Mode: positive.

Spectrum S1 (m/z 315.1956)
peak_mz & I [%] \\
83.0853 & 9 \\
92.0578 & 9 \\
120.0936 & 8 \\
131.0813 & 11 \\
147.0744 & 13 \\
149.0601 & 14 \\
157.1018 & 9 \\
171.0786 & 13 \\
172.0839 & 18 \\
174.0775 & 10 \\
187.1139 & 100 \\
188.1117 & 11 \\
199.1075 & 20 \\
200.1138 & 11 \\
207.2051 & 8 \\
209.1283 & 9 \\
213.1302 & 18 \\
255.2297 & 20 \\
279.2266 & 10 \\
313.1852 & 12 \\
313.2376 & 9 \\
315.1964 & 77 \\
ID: Fragments with one fitting formula: 83.0853 C6H11+. RT 5.5 min.

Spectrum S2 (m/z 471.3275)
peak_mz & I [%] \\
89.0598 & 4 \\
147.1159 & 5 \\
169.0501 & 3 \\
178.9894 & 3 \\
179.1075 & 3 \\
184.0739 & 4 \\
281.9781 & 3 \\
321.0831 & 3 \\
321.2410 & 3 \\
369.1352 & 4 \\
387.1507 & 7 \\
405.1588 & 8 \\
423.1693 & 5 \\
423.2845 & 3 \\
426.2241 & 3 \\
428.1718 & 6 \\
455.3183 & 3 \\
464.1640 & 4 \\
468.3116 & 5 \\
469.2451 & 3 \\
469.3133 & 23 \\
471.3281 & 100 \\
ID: Fragments with one fitting formula: 147.1159 C11H15+, 89.0598 C4H9O2+. Commonly read as 89.0598 (polyethylene glycol unit), though other structures fit. RT 5.5 min.

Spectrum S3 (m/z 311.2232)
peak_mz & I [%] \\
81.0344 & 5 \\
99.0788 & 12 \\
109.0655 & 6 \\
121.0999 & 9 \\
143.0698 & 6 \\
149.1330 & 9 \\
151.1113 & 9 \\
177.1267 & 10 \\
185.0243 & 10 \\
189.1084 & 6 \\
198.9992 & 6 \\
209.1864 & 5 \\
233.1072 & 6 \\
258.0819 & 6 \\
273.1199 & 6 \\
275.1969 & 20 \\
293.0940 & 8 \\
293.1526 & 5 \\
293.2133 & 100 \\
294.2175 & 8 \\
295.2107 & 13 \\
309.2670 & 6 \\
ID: The ion is C18H31O4+. This scan alone may not settle the call. RT 5.5 min.

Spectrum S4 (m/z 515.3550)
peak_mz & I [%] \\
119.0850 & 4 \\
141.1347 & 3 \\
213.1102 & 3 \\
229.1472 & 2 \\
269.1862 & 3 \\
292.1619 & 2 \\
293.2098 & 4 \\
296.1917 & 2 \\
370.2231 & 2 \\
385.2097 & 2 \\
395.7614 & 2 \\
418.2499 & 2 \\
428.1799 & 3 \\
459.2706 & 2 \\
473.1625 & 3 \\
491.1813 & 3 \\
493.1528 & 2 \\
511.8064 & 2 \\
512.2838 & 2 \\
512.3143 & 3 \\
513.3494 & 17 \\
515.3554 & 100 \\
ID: Best ion formula, uncertain: C28H51O8+. This scan alone may not settle the call. RT 5.5 min.

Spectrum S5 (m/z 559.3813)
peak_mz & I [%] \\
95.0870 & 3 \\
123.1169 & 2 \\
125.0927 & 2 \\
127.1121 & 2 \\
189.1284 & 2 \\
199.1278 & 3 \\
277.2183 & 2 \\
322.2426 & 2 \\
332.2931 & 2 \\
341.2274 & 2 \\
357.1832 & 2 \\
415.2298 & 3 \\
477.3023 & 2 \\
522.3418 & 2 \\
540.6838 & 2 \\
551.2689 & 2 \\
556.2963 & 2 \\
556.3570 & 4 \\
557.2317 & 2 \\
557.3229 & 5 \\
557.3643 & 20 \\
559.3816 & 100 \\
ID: Best ion formula, uncertain: C34H55O4S+. RT 5.5 min.

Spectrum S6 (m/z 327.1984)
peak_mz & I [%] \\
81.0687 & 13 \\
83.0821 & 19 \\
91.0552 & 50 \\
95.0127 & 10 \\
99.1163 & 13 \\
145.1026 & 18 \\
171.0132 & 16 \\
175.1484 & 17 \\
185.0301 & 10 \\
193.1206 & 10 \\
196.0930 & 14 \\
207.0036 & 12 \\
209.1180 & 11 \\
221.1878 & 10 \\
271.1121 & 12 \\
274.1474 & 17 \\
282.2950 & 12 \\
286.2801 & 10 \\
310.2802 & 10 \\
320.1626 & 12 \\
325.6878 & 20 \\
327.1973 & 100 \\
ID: Best ion formula, uncertain: C18H31O3S+. This scan alone may not settle the call. RT 5.6 min.

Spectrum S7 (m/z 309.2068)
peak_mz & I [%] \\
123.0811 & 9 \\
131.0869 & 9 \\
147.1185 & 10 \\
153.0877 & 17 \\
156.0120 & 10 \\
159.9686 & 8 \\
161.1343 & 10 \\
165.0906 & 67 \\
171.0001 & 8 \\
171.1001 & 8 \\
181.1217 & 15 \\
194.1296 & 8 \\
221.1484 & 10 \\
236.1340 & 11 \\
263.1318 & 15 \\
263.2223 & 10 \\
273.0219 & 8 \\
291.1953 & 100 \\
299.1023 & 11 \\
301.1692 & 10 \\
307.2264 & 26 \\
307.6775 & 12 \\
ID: Best ion formula, uncertain: C18H29O4+. RT 5.6 min.
Assigned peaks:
291.1953 C18H27O3+ loss of H2O
181.1217 C11H17O2+
171.1001 C9H15O3+
165.0906 C10H13O2+

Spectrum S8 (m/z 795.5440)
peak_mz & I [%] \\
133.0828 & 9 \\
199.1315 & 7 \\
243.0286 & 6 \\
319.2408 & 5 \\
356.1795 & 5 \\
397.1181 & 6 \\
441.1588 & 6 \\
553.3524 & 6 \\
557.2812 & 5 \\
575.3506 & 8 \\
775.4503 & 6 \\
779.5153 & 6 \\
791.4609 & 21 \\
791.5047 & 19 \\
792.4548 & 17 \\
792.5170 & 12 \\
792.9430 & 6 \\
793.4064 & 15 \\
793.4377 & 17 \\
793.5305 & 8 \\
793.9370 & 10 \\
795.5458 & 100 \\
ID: Best ion formula, uncertain: C39H80NaO14+. Another ion of the same compound would help confirm this. RT 5.6 min.

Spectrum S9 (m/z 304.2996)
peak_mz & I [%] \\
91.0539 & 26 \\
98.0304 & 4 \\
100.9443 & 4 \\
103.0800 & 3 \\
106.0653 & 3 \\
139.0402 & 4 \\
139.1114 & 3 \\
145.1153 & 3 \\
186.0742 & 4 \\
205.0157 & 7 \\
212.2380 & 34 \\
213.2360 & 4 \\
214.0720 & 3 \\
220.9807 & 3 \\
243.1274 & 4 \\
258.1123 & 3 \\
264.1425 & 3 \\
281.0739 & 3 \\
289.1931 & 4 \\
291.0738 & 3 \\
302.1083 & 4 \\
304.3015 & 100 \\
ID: Losses from the precursor: C3H9NO2 to 213.2360. Fragments with one fitting formula: 106.0653 C7H8N+, 91.0539 C7H7+. Commonly read as 91.0539 (benzyl or tropylium), though other structures fit. RT 5.7 min.

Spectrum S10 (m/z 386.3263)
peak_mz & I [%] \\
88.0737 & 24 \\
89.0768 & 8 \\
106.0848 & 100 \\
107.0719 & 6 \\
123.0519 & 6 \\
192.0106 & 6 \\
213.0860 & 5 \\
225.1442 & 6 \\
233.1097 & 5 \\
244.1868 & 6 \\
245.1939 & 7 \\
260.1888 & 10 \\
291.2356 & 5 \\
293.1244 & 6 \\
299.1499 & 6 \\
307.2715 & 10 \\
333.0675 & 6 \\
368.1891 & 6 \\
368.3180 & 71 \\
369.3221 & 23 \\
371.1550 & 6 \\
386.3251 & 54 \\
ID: The ion is C22H44NO4+. This scan alone may not settle the call. RT 5.7 min.

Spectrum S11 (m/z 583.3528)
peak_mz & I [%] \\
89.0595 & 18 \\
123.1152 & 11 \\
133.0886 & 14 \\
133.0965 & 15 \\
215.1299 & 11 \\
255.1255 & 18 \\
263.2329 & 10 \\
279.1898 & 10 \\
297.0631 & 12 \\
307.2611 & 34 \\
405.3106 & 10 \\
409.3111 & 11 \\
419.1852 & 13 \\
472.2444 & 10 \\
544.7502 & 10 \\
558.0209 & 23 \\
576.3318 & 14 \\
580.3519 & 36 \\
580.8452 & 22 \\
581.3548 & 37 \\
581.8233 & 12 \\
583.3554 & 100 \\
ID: Fragments with one fitting formula: 133.0965 C5H13N2O2+, 89.0595 C4H9O2+. Commonly read as 89.0595 (polyethylene glycol unit), though other structures fit. RT 5.7 min.

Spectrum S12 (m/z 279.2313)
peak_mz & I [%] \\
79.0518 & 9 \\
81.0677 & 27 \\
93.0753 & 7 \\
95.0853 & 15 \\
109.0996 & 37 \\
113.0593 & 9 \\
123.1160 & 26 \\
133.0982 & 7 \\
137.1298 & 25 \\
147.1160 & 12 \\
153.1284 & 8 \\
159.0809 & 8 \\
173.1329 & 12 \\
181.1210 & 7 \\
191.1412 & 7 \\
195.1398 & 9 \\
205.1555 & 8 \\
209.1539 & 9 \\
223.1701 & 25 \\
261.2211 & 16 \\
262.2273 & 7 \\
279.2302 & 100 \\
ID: The ion is C18H31O2+. RT 5.7 min.

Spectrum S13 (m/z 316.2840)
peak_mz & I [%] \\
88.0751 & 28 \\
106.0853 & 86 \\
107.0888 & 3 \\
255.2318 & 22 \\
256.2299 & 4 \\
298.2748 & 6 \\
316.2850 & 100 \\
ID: Likely N,N-bis(2-hydroxyethyl)tetradecanamide, CCCCCCCCCCCCCC(=O)N(CCO)CCO or a close isomer (C18H37NO3, [M+H]+). Likely class: Fatty Acyls. RT 5.8 min.
Ranked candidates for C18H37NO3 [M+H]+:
N,N-bis(2-hydroxyethyl)tetradecanamide, CCCCCCCCCCCCCC(=O)N(CCO)CCO 73%
something else 27%
Assigned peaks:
316.2850 C18H38NO3+ precursor
255.2318 C16H31O2+ loss of C2H7NO
106.0853 C4H12NO2+
88.0751 C4H10NO+

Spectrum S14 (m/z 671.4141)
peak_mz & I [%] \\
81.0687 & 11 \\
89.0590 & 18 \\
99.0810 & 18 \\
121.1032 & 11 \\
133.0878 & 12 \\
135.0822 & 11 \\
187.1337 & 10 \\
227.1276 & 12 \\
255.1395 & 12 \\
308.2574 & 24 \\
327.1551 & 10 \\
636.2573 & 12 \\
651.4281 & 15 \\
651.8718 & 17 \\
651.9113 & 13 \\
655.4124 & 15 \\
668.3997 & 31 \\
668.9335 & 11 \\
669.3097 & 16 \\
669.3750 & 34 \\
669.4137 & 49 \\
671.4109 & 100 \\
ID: Best ion formula, uncertain: C37H60NaO9+. This scan alone may not settle the call. RT 5.8 min.

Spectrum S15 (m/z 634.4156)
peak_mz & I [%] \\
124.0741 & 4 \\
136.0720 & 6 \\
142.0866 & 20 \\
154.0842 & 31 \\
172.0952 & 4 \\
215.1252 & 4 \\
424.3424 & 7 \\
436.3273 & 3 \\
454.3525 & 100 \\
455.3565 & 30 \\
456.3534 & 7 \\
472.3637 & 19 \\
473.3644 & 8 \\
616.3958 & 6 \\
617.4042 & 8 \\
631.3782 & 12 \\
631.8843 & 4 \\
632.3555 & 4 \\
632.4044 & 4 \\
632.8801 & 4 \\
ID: Best ion formula, uncertain: C31H57N5NaO7+. Another ion of the same compound would help confirm this. RT 5.8 min.
Assigned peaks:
454.3525 C26H48NO5+
424.3424 C25H46NO4+
142.0866 C7H12NO2+

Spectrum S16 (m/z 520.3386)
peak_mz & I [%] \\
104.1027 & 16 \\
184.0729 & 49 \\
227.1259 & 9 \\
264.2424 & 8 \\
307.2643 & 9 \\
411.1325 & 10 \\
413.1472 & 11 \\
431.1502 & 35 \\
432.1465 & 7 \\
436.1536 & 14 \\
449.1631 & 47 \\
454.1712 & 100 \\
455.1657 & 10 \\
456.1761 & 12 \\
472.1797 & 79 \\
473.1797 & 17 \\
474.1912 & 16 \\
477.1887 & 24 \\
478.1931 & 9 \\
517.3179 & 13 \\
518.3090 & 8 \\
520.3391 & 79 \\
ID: C26H51NO7P+; most likely C26H50NO7P as [M+H]+. No structure assigned. Much of the strong signal is not assigned to this ion. RT 5.9 min.

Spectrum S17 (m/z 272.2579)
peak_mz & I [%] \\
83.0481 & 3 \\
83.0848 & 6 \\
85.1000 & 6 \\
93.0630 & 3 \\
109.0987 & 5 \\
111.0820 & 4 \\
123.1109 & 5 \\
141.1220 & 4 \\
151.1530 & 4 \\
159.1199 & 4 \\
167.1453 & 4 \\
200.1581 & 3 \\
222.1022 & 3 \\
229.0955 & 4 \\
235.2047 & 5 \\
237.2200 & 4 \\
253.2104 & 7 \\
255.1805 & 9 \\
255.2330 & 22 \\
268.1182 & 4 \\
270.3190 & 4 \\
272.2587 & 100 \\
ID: The ion is C16H34NO2+. RT 5.9 min.

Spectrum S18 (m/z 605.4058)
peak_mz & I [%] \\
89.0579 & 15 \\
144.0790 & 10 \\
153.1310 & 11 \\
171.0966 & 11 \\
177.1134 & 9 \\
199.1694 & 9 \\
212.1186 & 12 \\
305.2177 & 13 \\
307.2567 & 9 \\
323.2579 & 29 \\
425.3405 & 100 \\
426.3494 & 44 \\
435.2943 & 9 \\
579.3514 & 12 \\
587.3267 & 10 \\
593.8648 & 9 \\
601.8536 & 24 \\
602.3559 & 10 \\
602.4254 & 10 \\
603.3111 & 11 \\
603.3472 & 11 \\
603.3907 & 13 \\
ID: Best ion formula, uncertain: C35H57O8+. RT 5.9 min.
Assigned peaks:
435.2943 C22H43O8+
426.3494 C29H46O2+•
425.3405 C29H45O2+
323.2579 C20H35O3+
212.1186 C15H16O+•
199.1694 C12H23O2+

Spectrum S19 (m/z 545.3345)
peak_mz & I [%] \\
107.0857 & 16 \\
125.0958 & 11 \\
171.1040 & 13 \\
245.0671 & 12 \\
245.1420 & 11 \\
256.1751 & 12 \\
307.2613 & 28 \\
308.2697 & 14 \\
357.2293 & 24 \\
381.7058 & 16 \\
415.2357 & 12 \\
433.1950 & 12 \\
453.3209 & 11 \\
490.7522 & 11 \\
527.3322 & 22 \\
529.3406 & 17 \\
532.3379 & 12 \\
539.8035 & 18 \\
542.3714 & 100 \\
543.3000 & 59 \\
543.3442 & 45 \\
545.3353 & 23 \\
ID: Fragments with one fitting formula: 125.0958 C8H13O+, 107.0857 C8H11+. RT 5.9 min.

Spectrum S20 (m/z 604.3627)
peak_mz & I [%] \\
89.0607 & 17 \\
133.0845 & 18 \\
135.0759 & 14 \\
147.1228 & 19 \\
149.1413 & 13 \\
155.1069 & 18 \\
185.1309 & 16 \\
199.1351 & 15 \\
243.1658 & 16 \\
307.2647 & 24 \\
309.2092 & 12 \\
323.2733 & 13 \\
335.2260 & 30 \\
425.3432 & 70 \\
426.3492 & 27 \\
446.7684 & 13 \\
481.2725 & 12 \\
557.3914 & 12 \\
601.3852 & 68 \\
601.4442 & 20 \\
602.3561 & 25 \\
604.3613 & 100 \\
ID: Fragments with one fitting formula: 147.1228 C5H15N4O+. RT 5.9 min.

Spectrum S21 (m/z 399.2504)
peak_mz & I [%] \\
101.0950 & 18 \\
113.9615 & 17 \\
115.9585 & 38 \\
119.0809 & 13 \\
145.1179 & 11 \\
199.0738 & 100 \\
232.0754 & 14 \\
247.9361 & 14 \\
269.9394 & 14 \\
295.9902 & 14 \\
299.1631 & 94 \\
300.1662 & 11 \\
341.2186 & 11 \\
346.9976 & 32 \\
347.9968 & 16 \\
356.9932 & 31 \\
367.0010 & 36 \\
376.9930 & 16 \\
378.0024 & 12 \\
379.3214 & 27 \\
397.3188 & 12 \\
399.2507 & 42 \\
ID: The ion is C18H40O7P+. Much of the strong signal is not assigned to this ion. RT 5.9 min.

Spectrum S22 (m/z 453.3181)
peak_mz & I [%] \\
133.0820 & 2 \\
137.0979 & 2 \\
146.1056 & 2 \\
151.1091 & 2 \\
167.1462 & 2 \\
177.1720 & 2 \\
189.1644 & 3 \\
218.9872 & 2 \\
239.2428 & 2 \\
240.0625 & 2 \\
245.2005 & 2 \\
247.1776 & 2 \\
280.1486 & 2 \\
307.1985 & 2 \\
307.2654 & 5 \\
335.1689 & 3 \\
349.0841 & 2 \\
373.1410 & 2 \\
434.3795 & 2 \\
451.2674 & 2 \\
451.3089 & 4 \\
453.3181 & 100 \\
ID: Best ion formula, uncertain: C24H46NaO6+. This scan alone may not settle the call. RT 5.9 min.
